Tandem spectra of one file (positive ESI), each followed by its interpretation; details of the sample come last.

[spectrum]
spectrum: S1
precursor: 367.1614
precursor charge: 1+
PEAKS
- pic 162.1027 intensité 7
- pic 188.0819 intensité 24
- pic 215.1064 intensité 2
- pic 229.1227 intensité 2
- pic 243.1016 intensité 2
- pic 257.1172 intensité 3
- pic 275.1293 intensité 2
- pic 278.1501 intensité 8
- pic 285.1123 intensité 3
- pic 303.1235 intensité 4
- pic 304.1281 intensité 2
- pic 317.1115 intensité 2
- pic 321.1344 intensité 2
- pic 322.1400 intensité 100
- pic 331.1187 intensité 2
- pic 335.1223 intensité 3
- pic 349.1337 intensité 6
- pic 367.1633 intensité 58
Best ion formula, uncertain: C16H23N4O6+. Confidence 0.76. RT 4.3 min.
Peak formulas, by exact mass: m/z 367.1633 C16H23N4O6+ precursor; m/z 322.1400 C15H20N3O5+ loss of CH3NO; m/z 278.1501 C14H20N3O3+ loss of C2H3NO3; m/z 188.0819 C10H10N3O+; m/z 162.1027 C9H12N3+

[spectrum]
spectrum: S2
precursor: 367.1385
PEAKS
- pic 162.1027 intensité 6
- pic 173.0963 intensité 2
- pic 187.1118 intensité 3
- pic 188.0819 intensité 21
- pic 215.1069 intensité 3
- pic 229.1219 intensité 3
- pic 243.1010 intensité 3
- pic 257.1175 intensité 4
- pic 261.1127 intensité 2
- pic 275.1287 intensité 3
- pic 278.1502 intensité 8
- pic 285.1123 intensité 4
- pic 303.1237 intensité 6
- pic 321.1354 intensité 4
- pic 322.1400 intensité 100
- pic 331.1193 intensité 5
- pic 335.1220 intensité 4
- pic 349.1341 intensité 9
Likely formula C18H22O8 ([M+H]+, ion C18H23O8+). A better scan would help confirm this. Confidence 0.84. RT 4.3 min.
Peak formulas, by exact mass: m/z 322.1400 C17H22O6+•; m/z 303.1237 C17H19O5+ loss of CH2O2 + H2O

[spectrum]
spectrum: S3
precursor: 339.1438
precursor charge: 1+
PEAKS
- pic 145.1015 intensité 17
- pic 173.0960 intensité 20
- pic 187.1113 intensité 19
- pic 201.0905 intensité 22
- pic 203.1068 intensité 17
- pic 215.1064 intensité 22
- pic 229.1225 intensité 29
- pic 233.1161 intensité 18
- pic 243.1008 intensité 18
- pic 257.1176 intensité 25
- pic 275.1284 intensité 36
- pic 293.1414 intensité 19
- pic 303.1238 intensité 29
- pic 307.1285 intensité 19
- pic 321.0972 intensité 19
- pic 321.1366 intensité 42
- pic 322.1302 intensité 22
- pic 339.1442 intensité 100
Likely formula C17H22O7 ([M+H]+, ion C17H23O7+). Confidence 0.90. RT 4.4 min.
Peak formulas, by exact mass: m/z 339.1442 C17H23O7+ precursor; m/z 303.1238 C17H19O5+ loss of 2 H2O; m/z 275.1284 C16H19O4+ loss of CH2O2 + H2O; m/z 257.1176 C16H17O3+ loss of CH6O4; m/z 243.1008 C15H15O3+ loss of C2H8O4; m/z 229.1225 C15H17O2+; m/z 215.1064 C14H15O2+; m/z 203.1068 C13H15O2+; m/z 201.0905 C13H13O2+; m/z 187.1113 C13H15O+; m/z 173.0960 C12H13O+; m/z 145.1015 C11H13+

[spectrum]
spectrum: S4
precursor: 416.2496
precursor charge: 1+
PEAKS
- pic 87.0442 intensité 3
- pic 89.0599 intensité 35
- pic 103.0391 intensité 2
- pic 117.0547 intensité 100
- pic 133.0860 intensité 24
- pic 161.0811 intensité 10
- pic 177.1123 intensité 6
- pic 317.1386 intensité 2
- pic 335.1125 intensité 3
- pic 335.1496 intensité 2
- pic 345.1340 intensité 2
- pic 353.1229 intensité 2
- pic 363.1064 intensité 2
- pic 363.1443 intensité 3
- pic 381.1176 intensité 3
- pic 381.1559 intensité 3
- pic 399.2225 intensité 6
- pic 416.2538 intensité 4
[M+NH4]+ of C17H34O10; a weak lead is COC(=O)COCCOCCOCCOCCOCCOCCOCCO or something close to it. Class: Carboxylic acids and derivatives. Confidence 0.52. RT 4.4 min.
Peak formulas, by exact mass: m/z 416.2538 C17H38NO10+ precursor; m/z 399.2225 C17H35O10+ loss of NH3; m/z 177.1123 C8H17O4+; m/z 161.0811 C7H13O4+; m/z 133.0860 C6H13O3+; m/z 117.0547 C5H9O3+; m/z 89.0599 C4H9O2+
Possible structures for C17H34O10 [M+NH4]+ (probability): COC(=O)COCCOCCOCCOCCOCCOCCOCCO 38%; something else 62%

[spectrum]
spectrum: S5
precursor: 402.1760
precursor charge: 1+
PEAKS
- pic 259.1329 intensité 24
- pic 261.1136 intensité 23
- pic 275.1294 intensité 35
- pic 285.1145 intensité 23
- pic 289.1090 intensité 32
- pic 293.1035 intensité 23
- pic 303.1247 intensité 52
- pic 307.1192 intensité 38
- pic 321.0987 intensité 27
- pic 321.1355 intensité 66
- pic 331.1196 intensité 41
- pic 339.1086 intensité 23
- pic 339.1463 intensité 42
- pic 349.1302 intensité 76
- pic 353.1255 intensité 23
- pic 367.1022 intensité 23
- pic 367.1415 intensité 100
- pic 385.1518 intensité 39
Composition C18H28NO9+; not identified further. A better scan would help confirm this. RT 4.4 min.

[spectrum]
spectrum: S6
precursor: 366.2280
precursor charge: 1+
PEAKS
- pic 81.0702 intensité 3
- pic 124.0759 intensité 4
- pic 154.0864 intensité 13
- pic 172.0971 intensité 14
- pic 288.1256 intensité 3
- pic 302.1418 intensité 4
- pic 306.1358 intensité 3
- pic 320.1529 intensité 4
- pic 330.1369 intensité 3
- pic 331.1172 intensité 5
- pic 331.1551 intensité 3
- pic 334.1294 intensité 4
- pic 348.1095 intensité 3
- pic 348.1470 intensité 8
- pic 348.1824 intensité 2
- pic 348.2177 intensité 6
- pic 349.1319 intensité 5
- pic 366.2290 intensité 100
Composition C20H32NO5+; not identified further. RT 4.4 min.

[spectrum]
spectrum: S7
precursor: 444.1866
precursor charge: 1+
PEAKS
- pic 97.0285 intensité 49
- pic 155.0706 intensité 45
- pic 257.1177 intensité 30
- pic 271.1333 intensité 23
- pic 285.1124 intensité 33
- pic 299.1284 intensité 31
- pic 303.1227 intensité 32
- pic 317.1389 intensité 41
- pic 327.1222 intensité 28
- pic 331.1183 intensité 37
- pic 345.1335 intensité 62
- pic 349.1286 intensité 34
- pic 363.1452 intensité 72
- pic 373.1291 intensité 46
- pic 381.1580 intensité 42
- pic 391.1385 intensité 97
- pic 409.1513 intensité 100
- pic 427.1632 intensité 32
Likely formula C20H26O10 ([M+NH4]+, ion C20H30NO10+). Confidence 0.94. RT 4.5 min.
Peak formulas, by exact mass: m/z 391.1385 C20H23O8+ loss of 2 H2O + NH3; m/z 373.1291 C20H21O7+ loss of H9NO3; m/z 363.1452 C19H23O7+ loss of CH7NO3; m/z 349.1286 C18H21O7+ loss of C2H9NO3; m/z 345.1335 C19H21O6+ loss of CH9NO4; m/z 331.1183 C18H19O6+; m/z 327.1222 C19H19O5+; m/z 317.1389 C18H21O5+; m/z 303.1227 C17H19O5+; m/z 299.1284 C18H19O4+; m/z 285.1124 C17H17O4+; m/z 271.1333 C17H19O3+; m/z 155.0706 C8H11O3+; m/z 97.0285 C5H5O2+

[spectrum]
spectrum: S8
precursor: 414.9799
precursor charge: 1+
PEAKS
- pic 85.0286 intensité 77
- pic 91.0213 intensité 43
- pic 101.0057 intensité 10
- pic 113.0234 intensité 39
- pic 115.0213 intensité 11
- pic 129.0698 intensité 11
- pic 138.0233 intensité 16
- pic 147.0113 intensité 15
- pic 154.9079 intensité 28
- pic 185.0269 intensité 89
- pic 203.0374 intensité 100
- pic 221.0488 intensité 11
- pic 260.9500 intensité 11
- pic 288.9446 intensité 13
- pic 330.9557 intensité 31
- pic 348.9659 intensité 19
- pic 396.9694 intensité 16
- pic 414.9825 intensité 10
Mass differences fit H2O to 396.9694. Low-mass fragments fit 129.0698 C10H9+, 113.0234 C5H5O3+, 85.0286 C4H5O2+. Ranked ion formulas (unconfirmed): C17H13Cl2O6S+ (score 0.09, explains 85%). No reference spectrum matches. RT 4.5 min.

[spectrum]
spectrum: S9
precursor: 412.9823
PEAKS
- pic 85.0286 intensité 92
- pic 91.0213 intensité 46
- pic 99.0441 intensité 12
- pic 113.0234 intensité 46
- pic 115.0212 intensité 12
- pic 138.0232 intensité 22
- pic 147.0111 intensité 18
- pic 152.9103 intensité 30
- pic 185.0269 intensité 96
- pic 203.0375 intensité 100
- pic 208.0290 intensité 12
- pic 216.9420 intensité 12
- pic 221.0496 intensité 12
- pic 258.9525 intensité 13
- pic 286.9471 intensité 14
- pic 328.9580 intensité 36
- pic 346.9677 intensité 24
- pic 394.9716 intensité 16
Likely metal adduct ion. Confidence 0.55. RT 4.5 min.

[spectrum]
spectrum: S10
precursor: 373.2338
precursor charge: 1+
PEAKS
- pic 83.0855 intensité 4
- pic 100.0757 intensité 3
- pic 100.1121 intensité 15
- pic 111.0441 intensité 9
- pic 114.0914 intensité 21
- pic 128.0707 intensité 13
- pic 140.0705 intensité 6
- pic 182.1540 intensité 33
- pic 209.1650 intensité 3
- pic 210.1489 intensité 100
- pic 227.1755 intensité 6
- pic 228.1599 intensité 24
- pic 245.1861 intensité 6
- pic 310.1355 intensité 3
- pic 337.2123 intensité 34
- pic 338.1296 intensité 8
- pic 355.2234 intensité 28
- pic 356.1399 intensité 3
[M+H]+ of C18H32N2O6; a weak lead is O=C(O)CCCCC(=O)NCCCCCCNC(=O)CCCCC(=O)O or something close to it. Class: Carboxylic acids and derivatives. Confidence 0.51. RT 4.5 min.
Peak formulas, by exact mass: m/z 355.2234 C18H31N2O5+ loss of H2O; m/z 337.2123 C18H29N2O4+ loss of 2 H2O; m/z 245.1861 C12H25N2O3+; m/z 228.1599 C12H22NO3+; m/z 227.1755 C12H23N2O2+; m/z 210.1489 C12H20NO2+; m/z 182.1540 C11H20NO+; m/z 140.0705 C7H10NO2+; m/z 128.0707 C6H10NO2+; m/z 114.0914 C6H12NO+; m/z 111.0441 C6H7O2+; m/z 100.1121 C6H14N+
Possible structures for C18H32N2O6 [M+H]+ (probability): O=C(O)CCCCC(=O)NCCCCCCNC(=O)CCCCC(=O)O 25%; something else 75%

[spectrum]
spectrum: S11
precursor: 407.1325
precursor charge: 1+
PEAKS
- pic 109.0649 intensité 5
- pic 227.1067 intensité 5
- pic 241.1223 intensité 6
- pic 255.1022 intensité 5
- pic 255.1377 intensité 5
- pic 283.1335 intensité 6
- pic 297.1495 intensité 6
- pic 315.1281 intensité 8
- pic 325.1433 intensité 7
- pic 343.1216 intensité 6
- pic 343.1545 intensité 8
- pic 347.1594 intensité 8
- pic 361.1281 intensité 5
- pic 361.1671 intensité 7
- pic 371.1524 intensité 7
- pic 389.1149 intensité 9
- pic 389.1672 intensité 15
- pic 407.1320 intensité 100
Mass differences fit CH2O2 to 361.1281. Low-mass fragments fit 109.0649 C7H9O+. No confident formula. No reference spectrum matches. RT 4.6 min.

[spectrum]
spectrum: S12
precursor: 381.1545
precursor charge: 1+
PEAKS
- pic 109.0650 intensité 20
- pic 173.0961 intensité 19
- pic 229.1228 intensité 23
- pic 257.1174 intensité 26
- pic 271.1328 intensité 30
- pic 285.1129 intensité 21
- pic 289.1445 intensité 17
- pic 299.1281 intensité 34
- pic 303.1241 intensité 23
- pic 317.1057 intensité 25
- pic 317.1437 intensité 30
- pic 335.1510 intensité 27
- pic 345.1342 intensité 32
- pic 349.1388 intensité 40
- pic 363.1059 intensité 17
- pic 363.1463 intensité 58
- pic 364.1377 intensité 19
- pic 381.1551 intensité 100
Likely formula C19H24O8 ([M+H]+, ion C19H25O8+). Confidence 0.93. RT 4.6 min.
Peak formulas, by exact mass: m/z 381.1551 C19H25O8+ precursor; m/z 345.1342 C19H21O6+ loss of 2 H2O; m/z 299.1281 C18H19O4+ loss of CH6O4; m/z 289.1445 C17H21O4+ loss of C2H4O4; m/z 285.1129 C17H17O4+ loss of C2H8O4; m/z 271.1328 C17H19O3+; m/z 257.1174 C16H17O3+; m/z 229.1228 C15H17O2+; m/z 173.0961 C12H13O+; m/z 109.0650 C7H9O+

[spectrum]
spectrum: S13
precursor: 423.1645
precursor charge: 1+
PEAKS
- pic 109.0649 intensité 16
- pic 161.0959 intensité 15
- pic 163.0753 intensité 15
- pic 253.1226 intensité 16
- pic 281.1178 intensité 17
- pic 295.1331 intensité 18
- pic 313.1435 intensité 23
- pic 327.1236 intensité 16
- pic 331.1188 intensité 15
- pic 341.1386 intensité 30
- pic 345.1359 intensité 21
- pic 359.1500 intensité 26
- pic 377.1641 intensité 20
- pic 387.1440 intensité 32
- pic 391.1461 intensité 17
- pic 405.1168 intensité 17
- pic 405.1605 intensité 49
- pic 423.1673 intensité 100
Likely formula C21H26O9 ([M+H]+, ion C21H27O9+). Class: Prenol lipids. Confidence 0.91. RT 4.6 min.
Peak formulas, by exact mass: m/z 423.1673 C21H27O9+ precursor; m/z 387.1440 C21H23O7+ loss of 2 H2O; m/z 359.1500 C20H23O6+ loss of CH2O2 + H2O; m/z 341.1386 C20H21O5+ loss of CH6O4; m/z 331.1188 C18H19O6+ loss of C3H8O3; m/z 327.1236 C19H19O5+ loss of C2H8O4; m/z 313.1435 C19H21O4+; m/z 295.1331 C19H19O3+; m/z 281.1178 C18H17O3+; m/z 253.1226 C17H17O2+; m/z 163.0753 C10H11O2+; m/z 161.0959 C11H13O+; m/z 109.0649 C7H9O+

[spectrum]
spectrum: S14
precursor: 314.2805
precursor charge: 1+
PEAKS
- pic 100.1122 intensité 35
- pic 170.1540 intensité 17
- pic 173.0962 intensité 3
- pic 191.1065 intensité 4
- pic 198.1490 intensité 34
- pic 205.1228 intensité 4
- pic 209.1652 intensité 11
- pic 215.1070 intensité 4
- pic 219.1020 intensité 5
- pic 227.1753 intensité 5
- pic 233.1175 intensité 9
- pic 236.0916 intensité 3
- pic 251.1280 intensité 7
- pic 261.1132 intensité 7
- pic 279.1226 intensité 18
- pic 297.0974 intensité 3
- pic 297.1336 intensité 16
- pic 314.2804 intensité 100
Likely formula C17H35N3O2 ([M+H]+, ion C17H36N3O2+). Confidence 0.86. RT 4.7 min.
Peak formulas, by exact mass: m/z 314.2804 C17H36N3O2+ precursor; m/z 227.1753 C12H23N2O2+ loss of C5H13N; m/z 198.1490 C11H20NO2+; m/z 170.1540 C10H20NO+; m/z 100.1122 C6H14N+
Possible structures for C17H35N3O2 [M+H]+ (probability): CCCCCNC(=O)CCCCC(=O)NCCCCCCN (in silico) 16%; something else 84%

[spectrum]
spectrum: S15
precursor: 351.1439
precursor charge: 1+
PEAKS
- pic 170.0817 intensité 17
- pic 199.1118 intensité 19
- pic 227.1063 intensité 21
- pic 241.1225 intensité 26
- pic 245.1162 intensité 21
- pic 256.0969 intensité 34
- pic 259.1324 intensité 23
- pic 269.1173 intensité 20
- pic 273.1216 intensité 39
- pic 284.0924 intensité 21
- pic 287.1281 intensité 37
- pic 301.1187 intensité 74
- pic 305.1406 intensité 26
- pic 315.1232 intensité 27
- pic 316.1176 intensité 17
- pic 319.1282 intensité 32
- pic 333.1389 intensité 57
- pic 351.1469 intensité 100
Mass differences fit 2 H2O to 315.1232, CH2O2 + H2O to 287.1281. Low-mass fragments fit 170.0817 C8H12NO3+. No confident formula. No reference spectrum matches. RT 4.7 min.

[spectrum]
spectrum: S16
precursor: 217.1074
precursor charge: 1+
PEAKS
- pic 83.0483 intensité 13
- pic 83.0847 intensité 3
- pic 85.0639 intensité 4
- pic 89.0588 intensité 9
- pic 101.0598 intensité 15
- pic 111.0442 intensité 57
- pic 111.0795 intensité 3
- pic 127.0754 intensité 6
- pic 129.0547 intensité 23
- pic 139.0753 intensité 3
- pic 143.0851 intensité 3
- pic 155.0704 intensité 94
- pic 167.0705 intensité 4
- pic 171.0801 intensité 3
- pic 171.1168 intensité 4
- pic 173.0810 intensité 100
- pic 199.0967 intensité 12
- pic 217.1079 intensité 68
[M+H]+ of C10H16O5; best candidate, uncertain: Lactone G (AA-DEG), O=C1CCCCC(=O)OCCOCCO1. Confidence 0.61. RT 4.7 min.
Peak formulas, by exact mass: m/z 217.1079 C10H17O5+ precursor; m/z 199.0967 C10H15O4+ loss of H2O; m/z 173.0810 C8H13O4+ loss of C2H4O; m/z 155.0704 C8H11O3+ loss of C2H6O2; m/z 129.0547 C6H9O3+ loss of C4H8O2; m/z 127.0754 C7H11O2+ loss of C3H6O3; m/z 111.0442 C6H7O2+; m/z 101.0598 C5H9O2+; m/z 89.0588 C4H9O2+; m/z 83.0483 C5H7O+
Possible structures for C10H16O5 [M+H]+ (probability): Lactone G (AA-DEG), O=C1CCCCC(=O)OCCOCCO1 61%; something else 39%

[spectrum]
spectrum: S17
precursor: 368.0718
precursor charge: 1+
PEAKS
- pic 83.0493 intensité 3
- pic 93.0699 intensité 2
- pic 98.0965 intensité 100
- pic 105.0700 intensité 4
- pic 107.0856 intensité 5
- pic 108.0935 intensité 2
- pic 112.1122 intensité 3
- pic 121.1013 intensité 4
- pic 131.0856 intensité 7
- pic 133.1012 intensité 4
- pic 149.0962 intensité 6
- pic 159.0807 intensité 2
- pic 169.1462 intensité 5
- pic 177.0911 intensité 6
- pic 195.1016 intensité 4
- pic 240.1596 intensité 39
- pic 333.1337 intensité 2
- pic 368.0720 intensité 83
Low-mass fragments fit 149.0962 C10H13O+, 131.0856 C10H11+, 107.0856 C8H11+, 98.0965 C6H12N+. No confident formula. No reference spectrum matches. RT 4.7 min.

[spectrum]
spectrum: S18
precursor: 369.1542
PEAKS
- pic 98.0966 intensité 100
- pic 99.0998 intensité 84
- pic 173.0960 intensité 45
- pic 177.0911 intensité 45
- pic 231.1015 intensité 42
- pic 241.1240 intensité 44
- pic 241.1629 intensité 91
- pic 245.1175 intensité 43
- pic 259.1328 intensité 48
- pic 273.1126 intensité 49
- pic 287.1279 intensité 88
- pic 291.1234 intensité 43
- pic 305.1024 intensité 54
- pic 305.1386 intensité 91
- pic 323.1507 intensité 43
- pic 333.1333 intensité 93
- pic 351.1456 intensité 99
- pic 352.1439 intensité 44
Likely formula C18H24O8 ([M+H]+, ion C18H25O8+). A better scan would help confirm this. Confidence 0.87. RT 4.7 min.
Peak formulas, by exact mass: m/z 333.1333 C18H21O6+ loss of 2 H2O; m/z 305.1386 C17H21O5+ loss of CH2O2 + H2O; m/z 305.1024 C16H17O6+ loss of C2H8O2; m/z 291.1234 C16H19O5+ loss of C2H6O3; m/z 287.1279 C17H19O4+ loss of CH6O4; m/z 273.1126 C16H17O4+ loss of C2H8O4; m/z 259.1328 C16H19O3+; m/z 245.1175 C15H17O3+; m/z 231.1015 C14H15O3+; m/z 177.0911 C11H13O2+; m/z 173.0960 C12H13O+

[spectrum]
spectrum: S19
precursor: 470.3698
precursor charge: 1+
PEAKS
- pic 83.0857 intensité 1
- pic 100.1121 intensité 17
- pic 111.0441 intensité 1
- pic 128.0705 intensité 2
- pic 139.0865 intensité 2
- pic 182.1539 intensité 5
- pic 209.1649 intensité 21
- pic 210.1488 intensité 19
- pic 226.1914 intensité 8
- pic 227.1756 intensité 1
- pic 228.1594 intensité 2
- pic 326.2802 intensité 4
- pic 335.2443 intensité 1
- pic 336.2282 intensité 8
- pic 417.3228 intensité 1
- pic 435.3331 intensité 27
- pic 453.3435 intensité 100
[M+NH4]+ of C24H44N4O4; best candidate, uncertain: O=C1CCCCC(=O)NCCCCCCNC(=O)CCCCC(=O)NCCCCCCN1. Class: Lactams. Confidence 0.68. RT 4.7 min.
Peak formulas, by exact mass: m/z 453.3435 C24H45N4O4+ loss of NH3; m/z 435.3331 C24H43N4O3+ loss of H2O + NH3; m/z 326.2802 C18H36N3O2+; m/z 226.1914 C12H24N3O+; m/z 210.1488 C12H20NO2+; m/z 209.1649 C12H21N2O+; m/z 182.1539 C11H20NO+; m/z 100.1121 C6H14N+
Possible structures for C24H44N4O4 [M+NH4]+ (probability): O=C1CCCCC(=O)NCCCCCCNC(=O)CCCCC(=O)NCCCCCCN1 68%; something else 32%

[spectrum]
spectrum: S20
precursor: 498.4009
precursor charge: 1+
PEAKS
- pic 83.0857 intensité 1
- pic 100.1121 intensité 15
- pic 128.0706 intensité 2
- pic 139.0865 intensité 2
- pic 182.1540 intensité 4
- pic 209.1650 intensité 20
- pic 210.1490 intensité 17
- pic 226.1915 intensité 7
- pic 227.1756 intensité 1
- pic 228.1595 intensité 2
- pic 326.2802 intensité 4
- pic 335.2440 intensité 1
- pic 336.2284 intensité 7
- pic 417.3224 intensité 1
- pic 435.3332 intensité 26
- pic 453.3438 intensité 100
Best ion formula, uncertain: C25H56NO8+. The call may need more than this one scan. Confidence 0.55. RT 4.7 min.
Peak formulas, by exact mass: m/z 453.3438 C23H49O8+ loss of C2H7N; m/z 435.3332 C23H47O7+ loss of C2H9NO; m/z 210.1490 C12H20NO2+; m/z 182.1540 C11H20NO+
Possible structures for C25H52O8 [M+NH4]+ (probability): CCCCCCCCCCCOCCOCCOCCOCCOCCOCCOCCO 29%; something else 71%

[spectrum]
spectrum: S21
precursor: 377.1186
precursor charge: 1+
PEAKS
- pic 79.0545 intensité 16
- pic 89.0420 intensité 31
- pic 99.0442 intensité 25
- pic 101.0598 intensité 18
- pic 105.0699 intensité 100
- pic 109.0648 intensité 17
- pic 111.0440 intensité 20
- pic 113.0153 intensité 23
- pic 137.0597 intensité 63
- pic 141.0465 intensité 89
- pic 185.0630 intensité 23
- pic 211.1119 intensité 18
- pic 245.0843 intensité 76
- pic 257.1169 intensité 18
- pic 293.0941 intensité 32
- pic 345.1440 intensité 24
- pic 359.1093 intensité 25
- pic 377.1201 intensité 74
Low-mass fragments fit 111.0440 C6H7O2+, 109.0648 C7H9O+, 105.0699 C8H9+, 101.0598 C5H9O2+, 99.0442 C5H7O2+, 79.0545 C6H7+. No confident formula. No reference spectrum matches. RT 4.8 min.

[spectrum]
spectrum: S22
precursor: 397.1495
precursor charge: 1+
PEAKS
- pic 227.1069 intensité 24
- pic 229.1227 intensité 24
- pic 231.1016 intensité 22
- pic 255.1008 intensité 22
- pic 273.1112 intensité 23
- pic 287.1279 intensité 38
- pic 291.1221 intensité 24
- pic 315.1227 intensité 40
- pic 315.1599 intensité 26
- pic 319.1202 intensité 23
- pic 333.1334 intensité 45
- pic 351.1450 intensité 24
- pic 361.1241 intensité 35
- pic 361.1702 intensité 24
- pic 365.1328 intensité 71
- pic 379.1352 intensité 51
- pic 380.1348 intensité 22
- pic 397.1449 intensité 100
Mass differences fit CH2O2 to 351.1450, CH2O2 + H2O to 333.1334. No confident formula. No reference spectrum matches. RT 4.8 min.

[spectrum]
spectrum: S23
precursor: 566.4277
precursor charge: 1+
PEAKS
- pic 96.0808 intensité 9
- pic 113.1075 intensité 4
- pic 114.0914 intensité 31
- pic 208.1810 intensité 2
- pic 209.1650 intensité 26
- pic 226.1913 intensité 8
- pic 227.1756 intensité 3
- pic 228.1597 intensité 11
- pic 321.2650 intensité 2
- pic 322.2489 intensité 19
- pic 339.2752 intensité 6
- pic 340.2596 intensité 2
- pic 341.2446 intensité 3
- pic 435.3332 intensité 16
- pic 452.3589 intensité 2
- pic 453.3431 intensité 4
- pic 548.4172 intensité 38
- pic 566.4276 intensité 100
[M+H]+ of C30H55N5O5; best candidate, uncertain: O=C1CCCCCNC(=O)CCCCCNC(=O)CCCCCNC(=O)CCCCCNC(=O)CCCCCN1. Confidence 0.58. RT 4.9 min.
Peak formulas, by exact mass: m/z 566.4276 C30H56N5O5+ precursor; m/z 548.4172 C30H54N5O4+ loss of H2O; m/z 453.3431 C24H45N4O4+; m/z 452.3589 C24H46N5O3+; m/z 435.3332 C24H43N4O3+; m/z 341.2446 C18H33N2O4+; m/z 340.2596 C18H34N3O3+; m/z 339.2752 C18H35N4O2+; m/z 322.2489 C18H32N3O2+; m/z 321.2650 C18H33N4O+; m/z 228.1597 C12H22NO3+; m/z 227.1756 C12H23N2O2+; m/z 226.1913 C12H24N3O+; m/z 209.1650 C12H21N2O+; m/z 208.1810 C12H22N3+; m/z 114.0914 C6H12NO+; m/z 113.1075 C6H13N2+; m/z 96.0808 C6H10N+
Possible structures for C30H55N5O5 [M+H]+ (probability): O=C1CCCCCNC(=O)CCCCCNC(=O)CCCCCNC(=O)CCCCCNC(=O)CCCCCN1 58%; something else 42%

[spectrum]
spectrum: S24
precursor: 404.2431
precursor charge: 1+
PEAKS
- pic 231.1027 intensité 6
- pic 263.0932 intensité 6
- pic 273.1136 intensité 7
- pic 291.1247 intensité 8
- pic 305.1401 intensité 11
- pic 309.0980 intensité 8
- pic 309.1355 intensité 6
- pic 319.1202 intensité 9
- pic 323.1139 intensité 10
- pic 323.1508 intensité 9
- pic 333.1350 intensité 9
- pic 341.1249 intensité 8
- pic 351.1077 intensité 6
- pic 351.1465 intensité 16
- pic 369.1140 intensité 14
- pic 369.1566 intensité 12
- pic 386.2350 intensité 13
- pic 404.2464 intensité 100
Probably not a sample metabolite as such: calcium adduct ion, CaC15H39N3O5Na+. Confidence 0.67. RT 4.9 min.

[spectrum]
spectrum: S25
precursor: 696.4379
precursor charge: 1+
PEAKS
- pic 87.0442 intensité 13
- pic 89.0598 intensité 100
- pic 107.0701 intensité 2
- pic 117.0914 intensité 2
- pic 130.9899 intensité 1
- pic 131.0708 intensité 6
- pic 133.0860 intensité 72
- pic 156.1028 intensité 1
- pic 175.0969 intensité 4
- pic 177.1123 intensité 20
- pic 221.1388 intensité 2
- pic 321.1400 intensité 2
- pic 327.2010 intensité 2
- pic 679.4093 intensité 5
[M+NH4]+ of C30H62O16, probably HO-PEG15-OH, OCCOCCOCCOCCOCCOCCOCCOCCOCCOCCOCCOCCOCCOCCOCCO. Confidence 0.89. RT 4.9 min.
Peak formulas, by exact mass: m/z 679.4093 C30H63O16+ loss of NH3; m/z 177.1123 C8H17O4+ (piece *CCOCCOCCOCCO); m/z 133.0860 C6H13O3+ (piece *CCOCCOCCO); m/z 131.0708 C6H11O3+; m/z 89.0598 C4H9O2+ (piece *CCOCCO); m/z 87.0442 C4H7O2+
Possible structures for C30H62O16 [M+NH4]+ (probability): HO-PEG15-OH, OCCOCCOCCOCCOCCOCCOCCOCCOCCOCCOCCOCCOCCOCCOCCO 89%; something else 11%

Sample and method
Source given for the study: environmental samples
Mass spectrometer: Q Exactive
Preparation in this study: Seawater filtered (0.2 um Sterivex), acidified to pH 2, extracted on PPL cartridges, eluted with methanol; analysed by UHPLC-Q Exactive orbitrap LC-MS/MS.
Setting: dark incubation experiment
Extract: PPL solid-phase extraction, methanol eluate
Material: seawater dissolved organic matter extract
Project: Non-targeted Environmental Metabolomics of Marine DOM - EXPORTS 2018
